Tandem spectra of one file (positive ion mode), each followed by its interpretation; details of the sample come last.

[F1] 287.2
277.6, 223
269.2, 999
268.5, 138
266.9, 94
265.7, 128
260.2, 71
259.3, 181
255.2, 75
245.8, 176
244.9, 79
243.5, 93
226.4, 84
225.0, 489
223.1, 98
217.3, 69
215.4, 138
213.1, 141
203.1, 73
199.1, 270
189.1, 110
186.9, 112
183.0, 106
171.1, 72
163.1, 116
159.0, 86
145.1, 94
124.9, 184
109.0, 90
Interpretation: Ion formula probably C16H31O4+. This spectrum alone may not be enough to confirm it. Observed at 7.6 min. Energy setting: 35.

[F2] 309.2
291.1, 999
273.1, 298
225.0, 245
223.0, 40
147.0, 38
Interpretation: Ion formula probably C12H25N2O7+. This spectrum alone may not be enough to confirm it. Observed at 10.5 min. Energy setting: 35.

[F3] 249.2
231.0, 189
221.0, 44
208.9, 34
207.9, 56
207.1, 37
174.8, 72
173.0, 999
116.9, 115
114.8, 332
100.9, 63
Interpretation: Ion formula probably C13H29O4+. This spectrum alone may not be enough to confirm it. Observed at 7.7 min. Energy setting: 35.

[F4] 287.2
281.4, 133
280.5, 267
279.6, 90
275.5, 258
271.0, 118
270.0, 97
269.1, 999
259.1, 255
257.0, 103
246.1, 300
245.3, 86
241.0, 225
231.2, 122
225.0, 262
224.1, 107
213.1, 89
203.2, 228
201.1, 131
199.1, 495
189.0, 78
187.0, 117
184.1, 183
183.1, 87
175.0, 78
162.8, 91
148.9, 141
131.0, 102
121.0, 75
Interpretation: Ion formula probably C16H31O4+. This spectrum alone may not be enough to confirm it. Observed at 8.7 min. Energy setting: 35.

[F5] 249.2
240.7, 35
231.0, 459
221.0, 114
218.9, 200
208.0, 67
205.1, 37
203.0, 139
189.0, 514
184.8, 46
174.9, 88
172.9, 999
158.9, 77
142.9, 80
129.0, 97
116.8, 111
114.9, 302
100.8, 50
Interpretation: Ion formula probably C13H29O4+. This spectrum alone may not be enough to confirm it. Observed at 9.2 min. Energy setting: 35.

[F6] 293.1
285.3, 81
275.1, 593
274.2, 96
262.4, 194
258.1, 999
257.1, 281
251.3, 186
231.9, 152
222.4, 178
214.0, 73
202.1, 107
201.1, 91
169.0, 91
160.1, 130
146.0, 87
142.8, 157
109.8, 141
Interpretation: Ion formula probably C12H14NaO7+. This spectrum alone may not be enough to confirm it. Observed at 12.8 min. Energy setting: 35.

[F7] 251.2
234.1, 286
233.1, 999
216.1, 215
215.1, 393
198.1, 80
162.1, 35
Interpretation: Ion formula probably C10H23N2O5+. This spectrum alone may not be enough to confirm it. Observed at 10.0 min. Energy setting: 35.

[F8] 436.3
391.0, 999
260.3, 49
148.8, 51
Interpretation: Ion formula probably C26H46NO4+. This spectrum alone may not be enough to confirm it. Observed at 7.7 min. Energy setting: 35.

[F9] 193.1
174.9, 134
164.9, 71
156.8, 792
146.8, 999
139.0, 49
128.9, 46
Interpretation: Ion formula probably C7H13O6+. This spectrum alone may not be enough to confirm it. Observed at 13.5 min. Energy setting: 35.

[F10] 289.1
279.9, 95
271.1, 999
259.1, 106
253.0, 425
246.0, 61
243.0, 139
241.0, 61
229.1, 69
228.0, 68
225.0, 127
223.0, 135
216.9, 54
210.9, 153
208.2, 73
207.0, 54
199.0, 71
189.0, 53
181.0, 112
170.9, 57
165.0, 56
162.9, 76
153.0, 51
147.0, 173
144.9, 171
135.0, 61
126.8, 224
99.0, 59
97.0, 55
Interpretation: Ion formula probably C12H17O8+. This spectrum alone may not be enough to confirm it. Observed at 12.8 min. Energy setting: 35.

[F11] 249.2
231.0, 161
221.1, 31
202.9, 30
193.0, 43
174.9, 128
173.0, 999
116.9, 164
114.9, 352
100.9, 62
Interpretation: Ion formula probably C13H29O4+. This spectrum alone may not be enough to confirm it. Observed at 8.3 min. Energy setting: 35.

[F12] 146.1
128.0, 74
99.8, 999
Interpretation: Ion formula probably C6H12NO3+. This spectrum alone may not be enough to confirm it. Observed at 12.4 min. Energy setting: 35.

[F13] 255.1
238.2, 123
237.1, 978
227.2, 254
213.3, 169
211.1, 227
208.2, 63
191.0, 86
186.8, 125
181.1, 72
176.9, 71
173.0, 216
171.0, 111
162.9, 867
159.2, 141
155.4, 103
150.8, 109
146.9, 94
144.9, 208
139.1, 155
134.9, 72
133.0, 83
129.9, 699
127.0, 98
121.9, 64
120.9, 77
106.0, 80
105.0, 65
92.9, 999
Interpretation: Ion formula probably C9H19O8+. This spectrum alone may not be enough to confirm it. Observed at 12.8 min. Energy setting: 35.

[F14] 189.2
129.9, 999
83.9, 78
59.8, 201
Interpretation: Ion formula probably C9H21N2O2+. This spectrum alone may not be enough to confirm it. Observed at 11.4 min. Energy setting: 35.

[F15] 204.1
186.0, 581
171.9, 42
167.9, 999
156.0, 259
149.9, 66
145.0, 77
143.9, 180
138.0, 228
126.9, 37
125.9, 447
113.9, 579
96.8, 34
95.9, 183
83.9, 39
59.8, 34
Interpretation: Ion formula probably C8H14NO5+. This spectrum alone may not be enough to confirm it. Observed at 16.3 min. Energy setting: 35.

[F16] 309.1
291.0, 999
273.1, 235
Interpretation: Ion formula probably C11H21N2O8+. This spectrum alone may not be enough to confirm it. Observed at 12.3 min. Energy setting: 35.

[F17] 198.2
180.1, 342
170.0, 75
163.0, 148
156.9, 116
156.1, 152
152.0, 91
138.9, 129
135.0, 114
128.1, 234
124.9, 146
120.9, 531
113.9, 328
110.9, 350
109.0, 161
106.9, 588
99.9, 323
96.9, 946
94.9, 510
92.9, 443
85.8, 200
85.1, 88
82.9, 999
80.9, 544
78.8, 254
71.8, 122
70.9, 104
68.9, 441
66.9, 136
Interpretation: Ion formula probably C12H24NO+. This spectrum alone may not be enough to confirm it. Observed at 8.1 min. Energy setting: 35.

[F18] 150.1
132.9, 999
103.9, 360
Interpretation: Ion formula probably C5H12NO2S+. This spectrum alone may not be enough to confirm it. Observed at 14.8 min. Energy setting: 35.

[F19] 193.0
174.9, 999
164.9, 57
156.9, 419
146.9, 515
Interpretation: Ion formula probably C6H9O7+. This spectrum alone may not be enough to confirm it. Observed at 16.7 min. Energy setting: 35.

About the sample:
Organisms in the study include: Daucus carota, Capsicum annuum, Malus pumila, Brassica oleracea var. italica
Acquired on: LTQ-FT (Thermo Fisher Scientific)
Sample metadata: tissue: fruit; isolate: KDRI2022_SE62_KP008; organism: Capsicum annuum
Project: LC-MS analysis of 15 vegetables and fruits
